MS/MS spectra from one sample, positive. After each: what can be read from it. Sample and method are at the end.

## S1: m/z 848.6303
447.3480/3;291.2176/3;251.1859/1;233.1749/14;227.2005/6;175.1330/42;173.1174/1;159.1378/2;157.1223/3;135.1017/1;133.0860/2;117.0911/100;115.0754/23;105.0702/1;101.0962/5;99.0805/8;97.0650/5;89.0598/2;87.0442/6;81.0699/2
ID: [M+NH4]+ of C42H86O15, probably CC(O)COC(C)COC(C)COC(C)COC(C)COC(C)COC(C)COC(C)COC(C)COC(C)COC(C)COC(C)COC(C)COC(C)CO. Class: Organooxygen compounds. It comes off at 10.4 min.
Peak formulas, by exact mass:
  87.0442 = C4H7O2+
  97.0650 = C6H9O+
  99.0805 = C6H11O+
  101.0962 = C6H13O+
  115.0754 = C6H11O2+
  117.0911 = C6H13O2+
  175.1330 = C9H19O3+
  227.2005 = C14H27O2+
  233.1749 = C12H25O4+
Ranked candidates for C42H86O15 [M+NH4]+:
  CC(O)COC(C)COC(C)COC(C)COC(C)COC(C)COC(C)COC(C)COC(C)COC(C)COC(C)COC(C)COC(C)COC(C)CO: 0.78
  something else: 0.22

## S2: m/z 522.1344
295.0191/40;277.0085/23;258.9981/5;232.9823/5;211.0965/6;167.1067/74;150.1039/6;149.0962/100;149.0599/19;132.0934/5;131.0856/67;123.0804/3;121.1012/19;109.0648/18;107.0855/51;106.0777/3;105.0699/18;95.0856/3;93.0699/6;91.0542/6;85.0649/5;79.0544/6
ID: By mass alone: 167.1067 C10H15O2+, 149.0962 C10H13O+, 131.0856 C10H11+, 121.1012 C9H13+, 109.0648 C7H9O+, 107.0855 C8H11+, 105.0699 C8H9+, 93.0699 C7H9+, 91.0542 C7H7+, 85.0649 C5H9O+, 79.0544 C6H7+. It comes off at 10.5 min.

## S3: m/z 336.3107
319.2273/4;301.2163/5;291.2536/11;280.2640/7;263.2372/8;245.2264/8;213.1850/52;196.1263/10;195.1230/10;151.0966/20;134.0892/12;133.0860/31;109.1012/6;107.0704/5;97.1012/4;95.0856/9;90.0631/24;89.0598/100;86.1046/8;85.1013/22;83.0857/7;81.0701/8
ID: [M+NH4]+ of C18H38O4; probably Triethylene Glycol Monododecyl Ether, CCCCCCCCCCCCOCCOCCOCCO or a near isomer. It comes off at 10.5 min.
Peak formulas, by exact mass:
  81.0701 = C6H9+
  83.0857 = C6H11+
  85.1013 = C6H13+
  95.0856 = C7H11+
  97.1012 = C7H13+
  107.0704 = C4H11O3+
  109.1012 = C8H13+
  151.0966 = C6H15O4+
  291.2536 = C16H35O4+
Ranked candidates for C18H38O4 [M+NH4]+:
  Triethylene Glycol Monododecyl Ether, CCCCCCCCCCCCOCCOCCOCCO: 0.30
  something else: 0.70

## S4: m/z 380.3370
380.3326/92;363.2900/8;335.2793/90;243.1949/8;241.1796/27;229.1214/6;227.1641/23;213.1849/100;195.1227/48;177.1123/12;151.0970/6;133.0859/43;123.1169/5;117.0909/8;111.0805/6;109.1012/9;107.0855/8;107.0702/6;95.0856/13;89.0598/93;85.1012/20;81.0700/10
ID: Neutral losses: C2H7N to 335.2793. By mass alone: 151.0970 C6H15O4+, 133.0859 C6H13O3+, 123.1169 C9H15+, 117.0909 C6H13O2+, 111.0805 C7H11O+, 109.1012 C8H13+, 107.0855 C8H11+, 107.0702 C4H11O3+, 95.0856 C7H11+, 89.0598 C4H9O2+, 85.1012 C6H13+, 81.0700 C6H9+. It comes off at 10.5 min.

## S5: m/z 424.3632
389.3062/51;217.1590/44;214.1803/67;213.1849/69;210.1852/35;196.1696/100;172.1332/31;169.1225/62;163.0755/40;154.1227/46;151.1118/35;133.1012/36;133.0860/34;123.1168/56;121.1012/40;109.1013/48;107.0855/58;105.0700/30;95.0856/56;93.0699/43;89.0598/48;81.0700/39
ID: The ion is C22H50NO6+. Class: Organooxygen compounds. A better scan would help confirm this. It comes off at 10.5 min.
Peak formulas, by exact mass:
  81.0700 = C6H9+
  93.0699 = C7H9+
  95.0856 = C7H11+
  105.0700 = C8H9+
  107.0855 = C8H11+
  109.1013 = C8H13+
  121.1012 = C9H13+
  123.1168 = C9H15+
  133.1012 = C10H13+
  151.1118 = C10H15O+
  154.1227 = C9H16NO+
  169.1225 = C10H17O2+
  172.1332 = C9H18NO2+
  196.1696 = C12H22NO+
  210.1852 = C13H24NO+
  213.1849 = C13H25O2+
  214.1803 = C12H24NO2+
  217.1590 = C15H21O+

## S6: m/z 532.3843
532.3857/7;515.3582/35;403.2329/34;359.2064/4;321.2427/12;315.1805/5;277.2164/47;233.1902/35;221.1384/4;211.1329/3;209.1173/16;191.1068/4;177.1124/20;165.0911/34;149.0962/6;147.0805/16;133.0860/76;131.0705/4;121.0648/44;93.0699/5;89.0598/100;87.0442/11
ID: [M+NH4]+ of C28H50O8, probably CC(C)(C)CC(C)(C)c1ccc(OCCOCCOCCOCCOCCOCCOCCO)cc1. Class: Benzene and substituted derivatives. It comes off at 10.5 min.
Peak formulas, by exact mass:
  87.0442 = C4H7O2+
  93.0699 = C7H9+
  121.0648 = C8H9O+
  147.0805 = C10H11O+
  149.0962 = C10H13O+
  165.0911 = C10H13O2+
  191.1068 = C12H15O2+
  209.1173 = C12H17O3+
  233.1902 = C16H25O+
  277.2164 = C18H29O2+
  315.1805 = C16H27O6+
  403.2329 = C20H35O8+
  515.3582 = C28H51O8+
  532.3857 = C28H54NO8+ (precursor)
Ranked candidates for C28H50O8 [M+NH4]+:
  CC(C)(C)CC(C)(C)c1ccc(OCCOCCOCCOCCOCCOCCOCCO)cc1: 0.78
  something else: 0.22

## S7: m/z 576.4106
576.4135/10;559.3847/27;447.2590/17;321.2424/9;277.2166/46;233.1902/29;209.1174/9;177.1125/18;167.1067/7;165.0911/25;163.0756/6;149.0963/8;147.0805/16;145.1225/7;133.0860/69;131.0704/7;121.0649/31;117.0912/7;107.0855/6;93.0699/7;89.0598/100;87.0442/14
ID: Tentatively Anapoe-X-114, CC(C)(C)CC(C)(C)c1ccc(OCCOCCOCCOCCOCCOCCOCCOCCO)cc1 (C30H54O9, [M+NH4]+). It comes off at 10.5 min.
Peak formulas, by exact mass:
  87.0442 = C4H7O2+
  89.0598 = C4H9O2+
  93.0699 = C7H9+
  107.0855 = C8H11+
  117.0912 = C6H13O2+
  121.0649 = C8H9O+
  131.0704 = C6H11O3+
  133.0860 = C6H13O3+
  145.1225 = C8H17O2+
  147.0805 = C10H11O+
  149.0963 = C10H13O+
  163.0756 = C10H11O2+
  165.0911 = C10H13O2+
  167.1067 = C10H15O2+
  177.1125 = C8H17O4+
  209.1174 = C12H17O3+
  233.1902 = C16H25O+
  277.2166 = C18H29O2+
  447.2590 = C22H39O9+
  559.3847 = C30H55O9+
  576.4135 = C30H58NO9+ (precursor)
Ranked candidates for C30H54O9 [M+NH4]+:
  Anapoe-X-114, CC(C)(C)CC(C)(C)c1ccc(OCCOCCOCCOCCOCCOCCOCCOCCO)cc1: 0.52
  CCCCCCCCc1ccc(OCCOCCOCCOCCOCCOCCOCCOCCO)cc1: 0.11
  something else: 0.37

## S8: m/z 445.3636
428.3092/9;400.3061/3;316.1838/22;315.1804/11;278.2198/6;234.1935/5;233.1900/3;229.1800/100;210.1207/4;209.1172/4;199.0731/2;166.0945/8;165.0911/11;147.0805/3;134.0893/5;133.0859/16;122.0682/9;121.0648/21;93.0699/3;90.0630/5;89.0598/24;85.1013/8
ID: Tentative composition C24H49N2O5+. Another ion of the same compound would help confirm this. It comes off at 10.5 min.
Peak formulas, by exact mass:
  85.1013 = C6H13+
  121.0648 = C8H9O+
  165.0911 = C10H13O2+
  229.1800 = C13H25O3+

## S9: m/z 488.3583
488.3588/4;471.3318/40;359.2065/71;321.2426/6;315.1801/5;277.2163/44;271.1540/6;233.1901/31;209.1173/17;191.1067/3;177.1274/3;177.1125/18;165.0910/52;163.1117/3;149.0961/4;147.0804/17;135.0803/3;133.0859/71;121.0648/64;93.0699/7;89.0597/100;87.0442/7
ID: [M+NH4]+ of C26H46O7, probably CC(C)(C)CC(C)(C)c1ccc(OCCOCCOCCOCCOCCOCCO)cc1. Class: Benzene and substituted derivatives. It comes off at 10.5 min.
Peak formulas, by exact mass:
  87.0442 = C4H7O2+
  93.0699 = C7H9+
  121.0648 = C8H9O+
  147.0804 = C10H11O+
  165.0910 = C10H13O2+
  209.1173 = C12H17O3+
  233.1901 = C16H25O+
  271.1540 = C14H23O5+
  315.1801 = C16H27O6+
  359.2065 = C18H31O7+
  471.3318 = C26H47O7+
  488.3588 = C26H50NO7+ (precursor)
Ranked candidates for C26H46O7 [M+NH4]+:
  CC(C)(C)CC(C)(C)c1ccc(OCCOCCOCCOCCOCCOCCO)cc1: 0.78
  something else: 0.22

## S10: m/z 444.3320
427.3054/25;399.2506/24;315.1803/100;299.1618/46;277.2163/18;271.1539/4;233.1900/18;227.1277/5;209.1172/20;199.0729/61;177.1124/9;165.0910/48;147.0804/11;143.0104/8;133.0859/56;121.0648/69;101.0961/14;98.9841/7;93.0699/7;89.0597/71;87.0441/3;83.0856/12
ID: Tentatively CC(C)(C)CC(C)(C)c1ccc(OCCOCCOCCOCCOCCO)cc1 or a related isomer (C24H42O6, [M+NH4]+). Class: Benzene and substituted derivatives. It comes off at 10.5 min.
Peak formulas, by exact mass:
  83.0856 = C6H11+
  93.0699 = C7H9+
  101.0961 = C6H13O+
  121.0648 = C8H9O+
  147.0804 = C10H11O+
  165.0910 = C10H13O2+
  209.1172 = C12H17O3+
  227.1277 = C12H19O4+
  233.1900 = C16H25O+
  315.1803 = C16H27O6+
  427.3054 = C24H43O6+
Ranked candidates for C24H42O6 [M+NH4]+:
  CC(C)(C)CC(C)(C)c1ccc(OCCOCCOCCOCCOCCO)cc1: 0.35
  something else: 0.65

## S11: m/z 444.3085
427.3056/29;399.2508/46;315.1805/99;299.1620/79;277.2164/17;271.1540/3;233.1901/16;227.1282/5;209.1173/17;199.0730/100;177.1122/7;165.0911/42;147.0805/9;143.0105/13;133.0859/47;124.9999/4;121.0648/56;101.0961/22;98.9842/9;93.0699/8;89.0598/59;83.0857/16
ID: Tentative composition C20H47NO7P+. A better scan would help confirm this. It comes off at 10.5 min.
Peak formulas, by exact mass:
  83.0857 = C6H11+
  89.0598 = C4H9O2+
  93.0699 = C7H9+
  98.9842 = H4O4P+
  101.0961 = C6H13O+
  121.0648 = C8H9O+
  133.0859 = C6H13O3+
  143.0105 = C2H8O5P+
  147.0805 = C10H11O+
  165.0911 = C10H13O2+
  177.1122 = C8H17O4+
  199.0730 = C6H16O5P+
  209.1173 = C12H17O3+
  227.1282 = C12H19O4+
  233.1901 = C16H25O+
  277.2164 = C18H29O2+
  299.1620 = C12H28O6P+
  399.2508 = C18H40O7P+

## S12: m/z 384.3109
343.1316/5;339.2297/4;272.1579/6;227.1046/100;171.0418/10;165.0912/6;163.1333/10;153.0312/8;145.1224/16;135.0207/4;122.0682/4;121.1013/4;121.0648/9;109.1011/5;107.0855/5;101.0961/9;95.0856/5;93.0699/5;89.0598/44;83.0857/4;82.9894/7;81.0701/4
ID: Tentative composition C22H42NO4+. It comes off at 10.5 min.

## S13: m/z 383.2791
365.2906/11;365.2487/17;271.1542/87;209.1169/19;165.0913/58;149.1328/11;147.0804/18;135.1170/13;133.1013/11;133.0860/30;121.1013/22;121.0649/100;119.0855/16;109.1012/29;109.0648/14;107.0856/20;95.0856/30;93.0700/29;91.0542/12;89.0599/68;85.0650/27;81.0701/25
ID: Tentatively Triton X-45(n=4), CC(C)(C)CC(C)(C)c1ccc(OCCOCCOCCOCCO)cc1 or a related isomer (C22H38O5, [M+H]+). It comes off at 10.5 min.
Peak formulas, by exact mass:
  81.0701 = C6H9+
  85.0650 = C5H9O+
  91.0542 = C7H7+
  93.0700 = C7H9+
  95.0856 = C7H11+
  107.0856 = C8H11+
  109.0648 = C7H9O+
  109.1012 = C8H13+
  119.0855 = C9H11+
  121.0649 = C8H9O+
  121.1013 = C9H13+
  133.1013 = C10H13+
  135.1170 = C10H15+
  147.0804 = C10H11O+
  149.1328 = C11H17+
  165.0913 = C10H13O2+
  209.1169 = C12H17O3+
  271.1542 = C14H23O5+
Ranked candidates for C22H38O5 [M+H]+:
  Triton X-45(n=4), CC(C)(C)CC(C)(C)c1ccc(OCCOCCOCCOCCO)cc1: 0.15
  something else: 0.85

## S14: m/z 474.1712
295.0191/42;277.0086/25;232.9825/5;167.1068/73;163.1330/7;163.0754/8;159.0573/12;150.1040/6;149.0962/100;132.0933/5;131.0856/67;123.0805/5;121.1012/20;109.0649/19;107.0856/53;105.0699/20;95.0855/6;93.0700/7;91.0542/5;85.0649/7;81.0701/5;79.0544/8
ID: By mass alone: 167.1068 C10H15O2+, 163.1330 C8H19O3+, 149.0962 C10H13O+, 131.0856 C10H11+, 121.1012 C9H13+, 109.0649 C7H9O+, 107.0856 C8H11+, 105.0699 C8H9+, 95.0855 C7H11+, 93.0700 C7H9+, 91.0542 C7H7+, 85.0649 C5H9O+, 81.0701 C6H9+, 79.0544 C6H7+. It comes off at 10.5 min.

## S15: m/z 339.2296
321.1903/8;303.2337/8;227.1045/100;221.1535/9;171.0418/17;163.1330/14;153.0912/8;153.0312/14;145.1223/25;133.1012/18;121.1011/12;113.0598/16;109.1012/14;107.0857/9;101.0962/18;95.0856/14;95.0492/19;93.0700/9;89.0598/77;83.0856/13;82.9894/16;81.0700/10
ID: Tentative composition C16H36O5P+. A better scan would help confirm this. It comes off at 10.5 min.
Peak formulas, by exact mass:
  81.0700 = C6H9+
  82.9894 = H4O3P+
  83.0856 = C6H11+
  89.0598 = C4H9O2+
  93.0700 = C7H9+
  95.0492 = C6H7O+
  95.0856 = C7H11+
  101.0962 = C6H13O+
  107.0857 = C8H11+
  109.1012 = C8H13+
  113.0598 = C6H9O2+
  121.1011 = C9H13+
  133.1012 = C10H13+
  145.1223 = C8H17O2+
  153.0312 = C4H10O4P+
  153.0912 = C9H13O2+
  171.0418 = C4H12O5P+
  221.1535 = C14H21O2+
  227.1045 = C8H20O5P+

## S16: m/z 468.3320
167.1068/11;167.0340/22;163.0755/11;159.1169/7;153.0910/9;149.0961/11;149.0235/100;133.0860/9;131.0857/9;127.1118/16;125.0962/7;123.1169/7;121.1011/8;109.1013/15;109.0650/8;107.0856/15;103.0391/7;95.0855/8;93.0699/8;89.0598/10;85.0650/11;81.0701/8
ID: C26H46NO6+; most likely C26H42O6 as [M+NH4]+. No structure assigned. A better scan would help confirm this. It comes off at 10.5 min.
Peak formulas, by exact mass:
  81.0701 = C6H9+
  85.0650 = C5H9O+
  93.0699 = C7H9+
  95.0855 = C7H11+
  103.0391 = C4H7O3+
  107.0856 = C8H11+
  109.0650 = C7H9O+
  109.1013 = C8H13+
  121.1011 = C9H13+
  123.1169 = C9H15+
  125.0962 = C8H13O+
  127.1118 = C8H15O+
  131.0857 = C10H11+
  149.0235 = C8H5O3+
  149.0961 = C10H13O+
  153.0910 = C9H13O2+
  159.1169 = C12H15+
  163.0755 = C10H11O2+
  167.0340 = C8H7O4+
  167.1068 = C10H15O2+

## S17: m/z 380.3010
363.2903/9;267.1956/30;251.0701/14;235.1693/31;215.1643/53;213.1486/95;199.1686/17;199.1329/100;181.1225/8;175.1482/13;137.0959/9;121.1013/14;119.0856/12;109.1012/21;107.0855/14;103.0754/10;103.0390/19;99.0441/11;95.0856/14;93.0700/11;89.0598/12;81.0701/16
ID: C19H42NO6+; most likely C19H38O6 as [M+NH4]+. No structure assigned. It comes off at 10.6 min.
Peak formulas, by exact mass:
  81.0701 = C6H9+
  89.0598 = C4H9O2+
  93.0700 = C7H9+
  95.0856 = C7H11+
  99.0441 = C5H7O2+
  103.0390 = C4H7O3+
  103.0754 = C5H11O2+
  107.0855 = C8H11+
  109.1012 = C8H13+
  119.0856 = C9H11+
  121.1013 = C9H13+
  137.0959 = C9H13O+
  175.1482 = C13H19+
  181.1225 = C11H17O2+
  199.1329 = C11H19O3+
  199.1686 = C12H23O2+
  267.1956 = C16H27O3+

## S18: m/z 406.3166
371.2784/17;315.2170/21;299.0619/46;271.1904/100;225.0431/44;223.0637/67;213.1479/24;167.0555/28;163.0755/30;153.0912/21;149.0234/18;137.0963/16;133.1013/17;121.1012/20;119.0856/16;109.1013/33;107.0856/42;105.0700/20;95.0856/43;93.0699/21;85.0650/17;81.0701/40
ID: C21H44NO6+; most likely C21H40O6 as [M+NH4]+. No structure assigned. Class: Fatty Acyls. A better scan would help confirm this. It comes off at 10.6 min.
Peak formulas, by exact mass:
  81.0701 = C6H9+
  85.0650 = C5H9O+
  93.0699 = C7H9+
  95.0856 = C7H11+
  105.0700 = C8H9+
  107.0856 = C8H11+
  109.1013 = C8H13+
  119.0856 = C9H11+
  121.1012 = C9H13+
  133.1013 = C10H13+
  137.0963 = C9H13O+
  153.0912 = C9H13O2+
  163.0755 = C10H11O2+
  167.0555 = C5H11O6+
  213.1479 = C12H21O3+
  371.2784 = C21H39O5+
Ranked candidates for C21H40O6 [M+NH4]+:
  CCCCOCCOCCOC(=O)CCCCCCCCCCCC(=O)O (in silico): 0.15
  something else: 0.85

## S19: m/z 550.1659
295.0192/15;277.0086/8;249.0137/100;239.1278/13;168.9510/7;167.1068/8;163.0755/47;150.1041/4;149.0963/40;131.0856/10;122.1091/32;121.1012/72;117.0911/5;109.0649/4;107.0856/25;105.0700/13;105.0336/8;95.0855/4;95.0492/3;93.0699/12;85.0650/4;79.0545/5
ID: By mass alone: 167.1068 C10H15O2+, 149.0963 C10H13O+, 131.0856 C10H11+, 121.1012 C9H13+, 107.0856 C8H11+, 105.0700 C8H9+, 93.0699 C7H9+. It comes off at 10.6 min.

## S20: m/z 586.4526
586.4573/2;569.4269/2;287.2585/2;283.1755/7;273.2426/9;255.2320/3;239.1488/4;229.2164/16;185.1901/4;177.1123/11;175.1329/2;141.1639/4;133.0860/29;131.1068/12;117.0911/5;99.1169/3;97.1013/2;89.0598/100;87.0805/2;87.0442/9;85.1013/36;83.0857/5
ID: Tentatively CCCCCCCCCCCOCCOCCOCCOCCOCCOCCOCCOCCOCCO or a related isomer (C29H60O10, [M+NH4]+). Class: Organooxygen compounds. It comes off at 10.6 min.
Peak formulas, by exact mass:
  83.0857 = C6H11+
  85.1013 = C6H13+
  87.0442 = C4H7O2+
  89.0598 = C4H9O2+
  117.0911 = C6H13O2+
  131.1068 = C7H15O2+
  133.0860 = C6H13O3+
  141.1639 = C10H21+
  177.1123 = C8H17O4+
  185.1901 = C12H25O+
  229.2164 = C14H29O2+
  273.2426 = C16H33O3+
  283.1755 = C12H27O7+
  586.4573 = C29H64NO10+ (precursor)

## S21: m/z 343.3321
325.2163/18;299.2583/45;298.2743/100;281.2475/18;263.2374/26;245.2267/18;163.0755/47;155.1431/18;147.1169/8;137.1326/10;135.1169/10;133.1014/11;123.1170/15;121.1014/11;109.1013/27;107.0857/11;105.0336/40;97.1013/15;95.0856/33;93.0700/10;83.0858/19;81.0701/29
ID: Tentative composition C20H43N2O2+. The call may need more than this one scan. It comes off at 10.6 min.
Peak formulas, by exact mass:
  81.0701 = C6H9+
  83.0858 = C6H11+
  93.0700 = C7H9+
  95.0856 = C7H11+
  97.1013 = C7H13+
  107.0857 = C8H11+
  109.1013 = C8H13+
  121.1014 = C9H13+
  123.1170 = C9H15+
  133.1014 = C10H13+
  135.1169 = C10H15+
  137.1326 = C10H17+
  147.1169 = C11H15+
  155.1431 = C10H19O+
  298.2743 = C18H36NO2+

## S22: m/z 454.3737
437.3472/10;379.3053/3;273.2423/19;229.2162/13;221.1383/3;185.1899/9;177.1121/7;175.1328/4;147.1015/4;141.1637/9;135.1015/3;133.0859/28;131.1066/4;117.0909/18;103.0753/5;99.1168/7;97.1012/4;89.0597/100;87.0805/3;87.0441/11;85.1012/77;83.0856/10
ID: Tentatively CCCCCCCCCCCOCCOCCOCCOCCOCCOCCO or a related isomer (C23H48O7, [M+NH4]+). It comes off at 10.6 min.
Peak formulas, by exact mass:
  83.0856 = C6H11+
  85.1012 = C6H13+
  87.0441 = C4H7O2+
  89.0597 = C4H9O2+
  97.1012 = C7H13+
  99.1168 = C7H15+
  103.0753 = C5H11O2+
  117.0909 = C6H13O2+
  131.1066 = C7H15O2+
  133.0859 = C6H13O3+
  141.1637 = C10H21+
  147.1015 = C7H15O3+
  175.1328 = C9H19O3+
  177.1121 = C8H17O4+
  185.1899 = C12H25O+
  229.2162 = C14H29O2+
  437.3472 = C23H49O7+

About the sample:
Source given for the study: environmental samples
Instrument: Q Exactive
Study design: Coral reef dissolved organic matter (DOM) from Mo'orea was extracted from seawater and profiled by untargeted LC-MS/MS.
Material: seawater DOM (PPL extract)
Setting: coral reef, Mo'orea
Method: Q Exactive LC-MS/MS, PPL extract
Data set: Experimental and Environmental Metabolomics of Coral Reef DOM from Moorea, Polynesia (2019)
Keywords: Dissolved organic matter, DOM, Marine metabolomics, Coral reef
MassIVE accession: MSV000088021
